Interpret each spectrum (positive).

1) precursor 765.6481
[59.0629]=4
[88.1121]=2 (C5H14N+)
[102.1299]=3
[103.0909]=1
[116.1440]=1 (C7H18N+)
[369.3520]=11 (C27H45+)
[370.3544]=9
[397.3912]=5
[398.3816]=3 (C28H48N+)
[580.5359]=2
[580.5515]=3
[688.5826]=6 (C47H76O3+•)
[712.5585]=2
[716.6067]=5
[730.6061]=1
[730.6273]=3
[748.5966]=3
[765.6479]=100 (C49H85N2O4+ precursor)
Annotation: Ion formula probably C49H85N2O4+. This ion alone may not settle the call. (p = 0.54). Retention time: 9.0 min.

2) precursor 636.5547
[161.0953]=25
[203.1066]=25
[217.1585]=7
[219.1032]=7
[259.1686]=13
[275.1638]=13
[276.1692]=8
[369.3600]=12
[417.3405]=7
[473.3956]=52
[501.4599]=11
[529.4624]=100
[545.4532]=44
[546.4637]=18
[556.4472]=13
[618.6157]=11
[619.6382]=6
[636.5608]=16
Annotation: Ion formula probably C39H74NO5+. Some main peaks are unassigned, so the spectrum may be mixed. Retention time: 9.0 min.

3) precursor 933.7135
[491.3739]=2
[492.3775]=2
[580.5297]=1
[598.4907]=1
[603.5349]=5
[604.5311]=10
[613.4870]=1 (C39H65O5+)
[614.4742]=2
[615.4962]=11
[616.5013]=19
[618.5167]=2
[773.6194]=2
[774.6298]=14
[880.7456]=4
[898.7560]=24
[915.8127]=1
[916.7294]=1
[933.7102]=100 (C57H98NaO8+ precursor)
Annotation: Ion formula probably C57H98NaO8+. This ion alone may not settle the call. (p = 0.78). Retention time: 8.8 min.

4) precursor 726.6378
[88.1133]=7
[147.1177]=5 (C11H15+)
[161.1349]=5
[243.2106]=4
[295.2305]=5
[357.2013]=6
[369.3511]=36 (C27H45+)
[370.3517]=5
[397.3840]=100 (C29H49+)
[398.3819]=9 (C28H48N+)
[399.3932]=10
[467.3954]=3
[591.5229]=7
[673.5895]=3
[673.6140]=4
[691.6006]=7 (C47H79O3+ (H2O + NH3 lost))
[708.6964]=3
[709.5992]=8
Annotation: Ion formula probably C47H84NO4+. (p = 0.55). Retention time: 9.1 min.
Possible structures for C47H80O4 [M+NH4]+ (probability): CCCCCC=CC=CC(CCCCCCCC(=O)OC1CCC2(C)C(=CCC3C2CCC2(C)C(C(C)CCC(CC)C(C)C)CCC32)C1)OO (in silico), p=11%; other, p=89%

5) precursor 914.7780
[575.4998]=3
[576.5047]=4
[577.5092]=4
[597.4854]=12 (C39H65O4+)
[599.5010]=7 (C39H67O4+)
[601.5176]=7 (C39H69O4+)
[623.4983]=2
[861.7323]=4
[879.7410]=100 (C57H99O6+ (H2O + NH3 lost))
[914.7772]=43 (C57H104NO7+ precursor)
Annotation: Ion formula probably C57H104NO7+. Retention time: 9.2 min.

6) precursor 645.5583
[135.1172]=2
[147.1163]=3
[161.1323]=4
[175.1474]=2
[243.2119]=3
[259.2418]=2
[277.2154]=6 (C18H29O2+)
[287.2732]=2
[367.3364]=11 (C27H43+)
[369.3528]=100 (C27H45+)
[645.5606]=62 (C45H73O2+ precursor)
Annotation: Tentatively the lipid CE 18:4 (C45H72O2, [M+H]+). (p = 0.60). Retention time: 9.1 min.

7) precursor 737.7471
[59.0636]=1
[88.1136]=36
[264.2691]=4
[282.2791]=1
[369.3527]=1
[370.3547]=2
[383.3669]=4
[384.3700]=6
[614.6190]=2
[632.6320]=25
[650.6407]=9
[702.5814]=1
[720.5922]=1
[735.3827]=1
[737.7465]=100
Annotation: By mass alone: 88.1136 C5H14N+. Ranked ion formulas (unconfirmed): C47H97N2O3+ 0.27. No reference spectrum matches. Retention time: 8.9 min.

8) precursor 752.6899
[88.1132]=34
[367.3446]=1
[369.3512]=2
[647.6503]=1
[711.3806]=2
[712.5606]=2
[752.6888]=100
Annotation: By mass alone: 88.1132 C5H14N+. Ranked ion formulas (unconfirmed): C50H90NO3+ 0.70. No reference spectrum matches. Retention time: 9.2 min.

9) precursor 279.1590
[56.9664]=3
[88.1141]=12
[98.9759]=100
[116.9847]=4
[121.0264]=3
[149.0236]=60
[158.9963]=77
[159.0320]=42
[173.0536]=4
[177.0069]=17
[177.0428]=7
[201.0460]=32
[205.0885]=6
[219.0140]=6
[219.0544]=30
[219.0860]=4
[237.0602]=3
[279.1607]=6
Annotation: Likely calcium adduct ion: CaC10H27N2O4+. (p = 0.73). Retention time: 8.9 min.

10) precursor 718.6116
[135.1175]=2
[147.1167]=3
[161.1331]=4 (C12H17+)
[175.1500]=3
[203.1795]=3
[215.1791]=2
[257.2302]=3
[297.2585]=9 (C22H33+)
[303.2299]=8
[333.2053]=5
[369.3534]=18 (C27H45+)
[379.3376]=7 (C28H43+)
[381.3525]=100 (C28H45+)
[383.3675]=5 (C28H47+)
[683.5721]=34
[701.5535]=5
[718.6082]=47 (C48H80NO3+ precursor)
Annotation: Ion C48H80NO3+, likely [M+NH4]+ of C48H76O3; structure open. Likely class: Steroids and steroid derivatives. (p = 0.90). Retention time: 9.1 min.

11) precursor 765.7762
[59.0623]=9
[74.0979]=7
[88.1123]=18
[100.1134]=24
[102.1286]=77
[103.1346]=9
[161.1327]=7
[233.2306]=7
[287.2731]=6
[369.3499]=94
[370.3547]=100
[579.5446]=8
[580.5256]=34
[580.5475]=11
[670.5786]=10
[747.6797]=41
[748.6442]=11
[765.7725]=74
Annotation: By mass alone: 161.1327 C12H17+, 102.1286 C6H16N+, 100.1134 C6H14N+, 88.1123 C5H14N+. No formula scored well. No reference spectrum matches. Retention time: 9.2 min.

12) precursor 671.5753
[135.1171]=3
[147.1171]=4
[161.1325]=4 (C12H17+)
[175.1482]=2
[215.1788]=2
[233.2264]=2
[243.2105]=4
[257.2258]=2
[259.2418]=3
[287.2726]=2
[303.2321]=11 (C20H31O2+)
[367.3359]=7 (C27H43+)
[369.3513]=100 (C27H45+)
[671.5735]=52 (C47H75O2+ precursor)
Annotation: Tentatively the lipid CE 20:5 (C47H74O2, [M+H]+). (p = 0.67). Retention time: 9.2 min.

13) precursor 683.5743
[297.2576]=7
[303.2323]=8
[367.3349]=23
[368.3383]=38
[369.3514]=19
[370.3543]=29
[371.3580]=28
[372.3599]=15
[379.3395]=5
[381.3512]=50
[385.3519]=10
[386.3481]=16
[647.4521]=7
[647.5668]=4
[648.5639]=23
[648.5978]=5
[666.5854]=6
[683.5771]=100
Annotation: Tentatively CCC=CCC=CCC=CCC=CCC=CCCCC(=O)OC1CCC2(C)C(=CCC3C2CCC2(C)C(C(C)C=CC(C)C(C)C)CCC32)C1 or a related isomer (C48H74O2, [M+H]+). Retention time: 9.1 min.

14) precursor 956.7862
[489.3583]=3 (C30H49O5+)
[575.4954]=2 (C36H65NO4+•)
[577.5167]=4 (C37H69O4+)
[601.5153]=4
[603.5322]=19 (C39H71O4+)
[629.5527]=2 (C41H73O4+)
[637.4800]=3
[639.4941]=8
[641.5085]=2
[657.5100]=3 (C41H69O6+)
[659.5253]=3 (C41H71O6+)
[665.5126]=5
[769.6277]=4 (C48H83NO6+•)
[771.6204]=4 (C48H83O7+)
[903.7397]=7 (C59H99O6+ (2 H2O + NH3 lost))
[921.7482]=18
[939.7606]=6 (C59H103O8+ (NH3 lost))
[956.7856]=100 (C59H106NO8+ precursor)
Annotation: Ion formula probably C59H106NO8+. Retention time: 9.0 min.

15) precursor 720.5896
[161.1325]=2
[243.2099]=2
[317.2111]=7 (C20H29O3+)
[335.2222]=11 (C20H31O4+)
[369.3518]=100 (C27H45+)
[685.5516]=2
[703.5621]=14
[720.5880]=20 (C47H78NO4+ precursor)
Annotation: [M+NH4]+ of C47H74O4; best candidate, uncertain: CCCCCC(O)C=CC1C(=O)C=CC1CC=CCCCC(=O)OC1CCC2(C)C(=CCC3C2CCC2(C)C(C(C)CCCC(C)C)CCC32)C1. Likely class: Steroids and steroid derivatives. (p = 0.62). Retention time: 8.8 min.
Possible structures for C47H74O4 [M+NH4]+ (probability): CCCCCC(O)C=CC1C(=O)C=CC1CC=CCCCC(=O)OC1CCC2(C)C(=CCC3C2CCC2(C)C(C(C)CCCC(C)C)CCC32)C1, p=62%; other, p=38%

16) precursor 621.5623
[143.0891]=4
[230.2512]=38
[369.3542]=99 (C27H45+)
[526.2123]=20
[534.3600]=7
[621.5649]=100 (C43H73O2+ precursor)
Annotation: Tentatively the lipid CE 16:2 (C43H72O2, [M+H]+). A better scan would help confirm this. (p = 0.68). Retention time: 9.1 min.

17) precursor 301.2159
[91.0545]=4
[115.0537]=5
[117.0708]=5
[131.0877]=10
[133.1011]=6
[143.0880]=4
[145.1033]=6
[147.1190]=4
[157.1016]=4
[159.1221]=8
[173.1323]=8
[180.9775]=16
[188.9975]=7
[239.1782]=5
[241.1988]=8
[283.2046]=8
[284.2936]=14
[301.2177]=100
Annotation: The ion is C20H29O2+. Retention time: 9.0 min.

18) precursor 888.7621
[261.2213]=3
[571.4720]=2
[573.4857]=7 (C37H65O4+)
[575.5012]=10 (C37H67O4+)
[597.4856]=15
[599.5045]=2
[835.7137]=4
[853.7243]=100 (C55H97O6+ (H2O + NH3 lost))
[888.7619]=32 (C55H102NO7+ precursor)
Annotation: Ion C55H102NO7+, likely [M+NH4]+ of C55H98O7; structure open. Likely class: Glycerolipids. (p = 0.99). Retention time: 9.0 min.

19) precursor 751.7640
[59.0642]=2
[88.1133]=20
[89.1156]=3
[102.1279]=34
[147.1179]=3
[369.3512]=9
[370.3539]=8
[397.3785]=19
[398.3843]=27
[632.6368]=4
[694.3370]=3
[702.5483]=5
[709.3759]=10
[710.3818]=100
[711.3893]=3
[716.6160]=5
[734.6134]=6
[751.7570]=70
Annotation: By mass alone: 102.1279 C6H16N+, 88.1133 C5H14N+. No formula scored well. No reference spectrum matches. Retention time: 9.0 min.

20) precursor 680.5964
[147.1177]=2
[161.1329]=2
[277.2163]=3
[367.3352]=13 (C27H43+)
[369.3523]=100 (C27H45+)
[645.5604]=27 (C45H73O2+ (H2O + NH3 lost))
[663.4567]=3
[680.5956]=8 (C45H78NO3+ precursor)
Annotation: Ion C45H78NO3+, likely [M+NH4]+ of C45H74O3; structure open. Likely class: Steroids and steroid derivatives. (p = 0.99). Retention time: 9.1 min.

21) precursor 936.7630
[285.2200]=2
[309.2224]=1
[575.5020]=18 (C37H67O4+)
[597.4861]=1
[599.5021]=19 (C39H67O4+)
[601.5157]=14
[619.4714]=3 (C41H63O4+)
[621.4850]=8 (C41H65O4+)
[645.4898]=2
[883.7224]=1
[901.7251]=59 (C59H97O6+ (H2O + NH3 lost))
[918.7427]=2
[919.7173]=1
[936.7497]=100
Annotation: Ion formula probably C59H102NO7+. Retention time: 9.0 min.

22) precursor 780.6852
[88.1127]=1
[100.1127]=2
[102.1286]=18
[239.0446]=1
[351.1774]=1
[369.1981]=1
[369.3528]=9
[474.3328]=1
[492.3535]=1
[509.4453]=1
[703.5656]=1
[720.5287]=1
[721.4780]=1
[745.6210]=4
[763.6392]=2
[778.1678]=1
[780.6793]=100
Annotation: By mass alone: 102.1286 C6H16N+, 100.1127 C6H14N+, 88.1127 C5H14N+. No formula scored well. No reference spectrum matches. Retention time: 8.9 min.

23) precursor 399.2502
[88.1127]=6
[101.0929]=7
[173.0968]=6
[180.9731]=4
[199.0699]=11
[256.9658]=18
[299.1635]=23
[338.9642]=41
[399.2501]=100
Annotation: Ion formula probably C18H40O7P+. Retention time: 8.8 min.

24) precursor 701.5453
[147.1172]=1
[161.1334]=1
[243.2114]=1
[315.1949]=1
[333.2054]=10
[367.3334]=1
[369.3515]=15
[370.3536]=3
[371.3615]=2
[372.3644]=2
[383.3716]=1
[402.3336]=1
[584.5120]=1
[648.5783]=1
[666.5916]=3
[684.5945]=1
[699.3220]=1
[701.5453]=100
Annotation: By mass alone: 161.1334 C12H17+. Ranked ion formulas (unconfirmed): C42H73N2O6+ 0.14. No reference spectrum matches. Retention time: 8.9 min.

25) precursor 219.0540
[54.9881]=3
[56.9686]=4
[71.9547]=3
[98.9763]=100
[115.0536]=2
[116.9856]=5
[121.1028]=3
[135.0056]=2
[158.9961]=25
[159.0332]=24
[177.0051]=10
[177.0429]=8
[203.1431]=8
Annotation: Reads as metal adduct ion. (p = 0.60). Retention time: 8.9 min.

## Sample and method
Species: Rattus norvegicus
Sample metadata: genotype: high capacity runner; feeding state: Fast; time: 52 weeks of diet; material: plasma; treatment: ad libitum feeding; method: reversed phase LC-QTOF
Data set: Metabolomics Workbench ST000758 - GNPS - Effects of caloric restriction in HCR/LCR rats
Keywords: Metabolomics Workbench, ST000758, MS analysis
